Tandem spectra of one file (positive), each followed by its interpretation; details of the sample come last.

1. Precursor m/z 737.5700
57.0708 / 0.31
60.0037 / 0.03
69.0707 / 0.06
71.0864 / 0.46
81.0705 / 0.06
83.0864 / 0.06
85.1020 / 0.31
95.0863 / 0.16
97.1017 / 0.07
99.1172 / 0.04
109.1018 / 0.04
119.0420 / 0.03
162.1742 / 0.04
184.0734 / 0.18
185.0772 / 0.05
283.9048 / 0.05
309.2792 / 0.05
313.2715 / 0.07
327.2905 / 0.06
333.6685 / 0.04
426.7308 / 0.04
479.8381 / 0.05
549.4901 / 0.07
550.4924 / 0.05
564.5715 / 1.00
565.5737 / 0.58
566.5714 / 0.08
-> Small ions: 97.1017 C7H13+, 95.0863 C7H11+, 85.1020 C6H13+, 83.0864 C6H11+, 81.0705 C6H9+, 71.0864 C5H11+, 69.0707 C5H9+, 57.0708 C4H9+. Retention time: 20.0 min.

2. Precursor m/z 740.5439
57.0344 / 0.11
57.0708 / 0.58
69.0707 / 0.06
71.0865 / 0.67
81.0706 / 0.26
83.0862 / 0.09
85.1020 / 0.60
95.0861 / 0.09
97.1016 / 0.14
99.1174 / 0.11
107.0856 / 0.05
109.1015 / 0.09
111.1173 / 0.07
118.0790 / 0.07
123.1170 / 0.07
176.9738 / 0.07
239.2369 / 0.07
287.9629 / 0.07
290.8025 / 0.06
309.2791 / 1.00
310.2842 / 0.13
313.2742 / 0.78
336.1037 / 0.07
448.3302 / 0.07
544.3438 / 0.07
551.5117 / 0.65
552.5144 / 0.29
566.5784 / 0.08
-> C38H79NO10P+; most likely C38H75O10P as [M+NH4]+. No structure assigned. Estimated probability 0.84. Retention time: 20.0 min.
Peaks: 448.3302 = C23H46NO7+; 313.2742 = C19H37O3+; 309.2791 = C20H37O2+; 239.2369 = C16H31O+; 123.1170 = C9H15+; 111.1173 = C8H15+; 109.1015 = C8H13+; 107.0856 = C8H11+; 99.1174 = C7H15+; 97.1016 = C7H13+; 95.0861 = C7H11+; 85.1020 = C6H13+; 83.0862 = C6H11+; 81.0706 = C6H9+; 71.0865 = C5H11+; 69.0707 = C5H9+; 57.0708 = C4H9+; 57.0344 = C3H5O+

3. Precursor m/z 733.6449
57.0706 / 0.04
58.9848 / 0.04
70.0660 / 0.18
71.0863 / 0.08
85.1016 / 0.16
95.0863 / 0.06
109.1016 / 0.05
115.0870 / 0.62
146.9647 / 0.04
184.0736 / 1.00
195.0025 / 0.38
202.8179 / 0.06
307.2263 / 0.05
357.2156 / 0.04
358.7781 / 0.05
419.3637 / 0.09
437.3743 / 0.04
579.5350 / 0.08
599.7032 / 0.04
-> Small ions: 115.0870 C5H11N2O+, 109.1016 C8H13+, 95.0863 C7H11+, 85.1016 C6H13+, 71.0863 C5H11+, 70.0660 C4H8N+. Possible markers: 70.0660 (proline immonium). Retention time: 20.1 min.

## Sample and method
Sample origin: Theonella swinhoei
MS platform: Q Exactive
Preparation in this study: Sponge extracts analysed by LC-MS on a Q Exactive; extraction phases and collision energy settings varied between runs.
This injection: extract: 2-phase extraction
Data set: Theonella swinhoei (white chemotype)
